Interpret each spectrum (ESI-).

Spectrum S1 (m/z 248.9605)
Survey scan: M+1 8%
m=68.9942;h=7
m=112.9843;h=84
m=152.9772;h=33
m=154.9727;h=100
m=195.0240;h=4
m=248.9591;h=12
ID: Reads as inorganic or metal-containing ion. Eluted at 25.1 min. CE 21.5.

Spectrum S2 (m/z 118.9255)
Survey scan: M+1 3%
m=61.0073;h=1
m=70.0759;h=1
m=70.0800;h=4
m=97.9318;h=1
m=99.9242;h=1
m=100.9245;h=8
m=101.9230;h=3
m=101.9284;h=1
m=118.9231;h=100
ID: Reads as inorganic or metal-containing ion. Eluted at 25.1 min. CE 21.5.

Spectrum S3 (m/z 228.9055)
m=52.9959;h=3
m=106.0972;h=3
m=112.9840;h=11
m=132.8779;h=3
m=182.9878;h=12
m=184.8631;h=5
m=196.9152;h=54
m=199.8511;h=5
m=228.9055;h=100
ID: Reads as inorganic or metal-containing ion. Eluted at 25.1 min. CE 21.5.

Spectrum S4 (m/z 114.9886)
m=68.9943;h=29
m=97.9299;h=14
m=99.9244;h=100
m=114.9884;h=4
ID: Reads as inorganic or metal-containing ion. A better scan would help confirm this. The spectrum may be mixed. Eluted at 25.1 min. CE 21.5.

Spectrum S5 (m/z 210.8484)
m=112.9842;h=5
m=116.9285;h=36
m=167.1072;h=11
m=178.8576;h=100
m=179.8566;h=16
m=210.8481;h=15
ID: Reads as inorganic or metal-containing ion. The spectrum may be mixed. Eluted at 25.1 min. CE 21.5.

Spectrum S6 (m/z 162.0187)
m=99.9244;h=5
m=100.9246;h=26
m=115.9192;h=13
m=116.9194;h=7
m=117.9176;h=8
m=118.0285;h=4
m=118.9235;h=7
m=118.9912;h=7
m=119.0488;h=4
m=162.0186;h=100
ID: Reads as inorganic or metal-containing ion. The spectrum may be mixed. Eluted at 25.1 min. CE 21.5.

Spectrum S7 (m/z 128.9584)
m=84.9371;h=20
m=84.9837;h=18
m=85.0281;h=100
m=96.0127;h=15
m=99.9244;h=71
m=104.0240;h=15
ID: Reads as inorganic or metal-containing ion. The spectrum may be mixed. Eluted at 25.1 min. CE 21.5.

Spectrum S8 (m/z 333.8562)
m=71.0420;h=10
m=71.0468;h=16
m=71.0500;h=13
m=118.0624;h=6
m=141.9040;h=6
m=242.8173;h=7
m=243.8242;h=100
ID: Reads as inorganic or metal-containing ion. Eluted at 25.1 min. CE 21.5.

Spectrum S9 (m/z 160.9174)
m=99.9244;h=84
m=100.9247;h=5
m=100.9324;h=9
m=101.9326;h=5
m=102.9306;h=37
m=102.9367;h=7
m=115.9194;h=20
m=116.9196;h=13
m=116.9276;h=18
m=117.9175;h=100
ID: Reads as inorganic or metal-containing ion. The spectrum may be mixed. Eluted at 25.1 min. CE 21.5.

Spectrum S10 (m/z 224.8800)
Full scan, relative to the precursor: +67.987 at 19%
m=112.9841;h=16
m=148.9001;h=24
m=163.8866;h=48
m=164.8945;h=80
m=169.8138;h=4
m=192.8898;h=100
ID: Reads as inorganic or metal-containing ion. Eluted at 25.1 min. CE 21.5.

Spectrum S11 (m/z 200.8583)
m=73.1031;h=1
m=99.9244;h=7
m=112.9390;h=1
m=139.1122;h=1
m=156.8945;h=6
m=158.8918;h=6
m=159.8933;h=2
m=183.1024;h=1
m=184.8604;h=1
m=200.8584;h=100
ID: Reads as inorganic or metal-containing ion. Eluted at 25.1 min. CE 21.5.

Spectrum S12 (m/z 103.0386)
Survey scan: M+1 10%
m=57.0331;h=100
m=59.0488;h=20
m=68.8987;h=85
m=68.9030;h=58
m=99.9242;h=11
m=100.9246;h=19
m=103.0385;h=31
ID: Losses from the precursor: CO2 to 59.0488, CH2O2 to 57.0331. No confident formula. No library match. Eluted at 25.1 min. CE 21.5.

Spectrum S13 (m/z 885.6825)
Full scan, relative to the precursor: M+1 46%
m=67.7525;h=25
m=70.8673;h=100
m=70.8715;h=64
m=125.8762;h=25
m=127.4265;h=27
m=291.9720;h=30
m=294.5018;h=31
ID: Tentative composition C54H93O9-. A better scan would help confirm this. Much of the strong signal is not assigned to this ion. Eluted at 25.1 min. CE 21.5.

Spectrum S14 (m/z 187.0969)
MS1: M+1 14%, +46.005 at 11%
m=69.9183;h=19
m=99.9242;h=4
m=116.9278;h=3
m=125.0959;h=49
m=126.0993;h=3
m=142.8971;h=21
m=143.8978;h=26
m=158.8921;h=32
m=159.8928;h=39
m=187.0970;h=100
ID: Reads as inorganic or metal-containing ion. A better scan would help confirm this. Eluted at 25.1 min. CE 21.5.

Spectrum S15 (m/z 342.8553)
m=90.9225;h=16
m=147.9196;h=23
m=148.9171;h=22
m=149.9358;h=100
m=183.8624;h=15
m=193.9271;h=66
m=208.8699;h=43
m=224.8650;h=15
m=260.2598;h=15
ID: Reads as inorganic or metal-containing ion. Eluted at 25.1 min. CE 21.5.

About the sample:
Source: Solanum lycopersicum
Instrument: Thermo Q Exactive Plus Orbitrap
Method: C30 reversed phase, negative mode
Strain: Moneymaker
Material: roots
Treatment: control (no waterlogging)
Extract: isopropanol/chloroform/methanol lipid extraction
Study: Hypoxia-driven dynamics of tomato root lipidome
